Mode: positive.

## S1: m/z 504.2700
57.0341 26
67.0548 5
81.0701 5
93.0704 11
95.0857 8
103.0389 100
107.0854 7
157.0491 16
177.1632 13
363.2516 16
Tentative composition C24H43NO8P+. Likely class: Glycerophospholipids. (p = 0.81). tR 21.8 min.
Fragment ions: 57.0341 C3H5O+; 67.0548 C5H7+; 81.0701 C6H9+; 93.0704 C7H9+; 95.0857 C7H11+; 103.0389 C4H7O3+; 107.0854 C8H11+; 157.0491 C7H9O4+; 177.1632 C13H21+; 363.2516 C22H35O4+

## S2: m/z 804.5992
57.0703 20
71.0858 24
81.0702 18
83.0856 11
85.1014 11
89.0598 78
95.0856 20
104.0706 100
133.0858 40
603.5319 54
The ion is C40H86NO14+. Likely class: Organooxygen compounds. A better scan would help confirm this. (p = 0.94). tR 21.9 min.
Fragment ions: 57.0703 C4H9+; 71.0858 C5H11+; 81.0702 C6H9+; 83.0856 C6H11+; 85.1014 C6H13+; 89.0598 C4H9O2+; 95.0856 C7H11+; 133.0858 C6H13O3+

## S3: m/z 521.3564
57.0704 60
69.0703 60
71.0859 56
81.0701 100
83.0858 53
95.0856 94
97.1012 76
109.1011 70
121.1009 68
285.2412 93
[M+NH4]+ of C30H47O4P; best candidate, uncertain: bis(2,4-ditert-butylphenyl) ethyl phosphate, CCOP(=O)(Oc1ccc(C(C)(C)C)cc1C(C)(C)C)Oc1ccc(C(C)(C)C)cc1C(C)(C)C. What was isolated is the M+1 isotope of that ion. (p = 0.52). tR 22.0 min.

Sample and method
Organism: Maribacter aestuarii
Mass spectrometer: Q Exactive Plus
Preparation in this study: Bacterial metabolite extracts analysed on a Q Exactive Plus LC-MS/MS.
Material: bacterial metabolite extract
Setting: Wadden Sea isolate
Title: microbeMASST submission MPI Bremen
